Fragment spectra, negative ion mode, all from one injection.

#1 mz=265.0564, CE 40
59.0126 / 100 <C2H3O2->, 71.0133 / 64 <C3H3O2->, 89.0241 / 59 <C3H5O3->, 85.0291 / 44 <C4H5O2->, 152.8949 / 41, 119.0346 / 32 <C4H7O4->, 59.0100 / 30, 103.0397 / 28 <C4H7O3->, 139.0016 / 25, 101.0244 / 23 <C4H5O3->, 221.9291 / 22, 113.0243 / 20 <C5H5O3->, 208.1014 / 19, 236.8022 / 17, 180.2102 / 17
Annotation?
Best ion formula, uncertain: C9H13O9-. Confidence 0.83. The spectrum may be mixed. RT 2.5 min.

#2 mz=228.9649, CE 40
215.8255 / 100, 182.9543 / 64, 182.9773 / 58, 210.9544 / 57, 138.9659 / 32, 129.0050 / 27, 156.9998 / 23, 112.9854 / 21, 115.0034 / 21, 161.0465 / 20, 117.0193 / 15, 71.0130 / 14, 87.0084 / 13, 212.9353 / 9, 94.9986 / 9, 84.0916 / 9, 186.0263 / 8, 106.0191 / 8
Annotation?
Unknown. The spectrum may be mixed. RT 2.5 min.

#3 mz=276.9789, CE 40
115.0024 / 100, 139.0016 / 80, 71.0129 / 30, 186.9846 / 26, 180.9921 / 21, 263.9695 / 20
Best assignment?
No confident match or formula. The spectrum may be mixed. RT 2.4 min.

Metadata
Species: Triticum aestivum
Acquired on: Thermo Q Exactive HF-X Orbitrap
This injection: method: negative polarity, C18; extract: 80% methanol; material: grain; strain: Zhoumai 22; sample source: wheat grains; cultivar: ZM22
Data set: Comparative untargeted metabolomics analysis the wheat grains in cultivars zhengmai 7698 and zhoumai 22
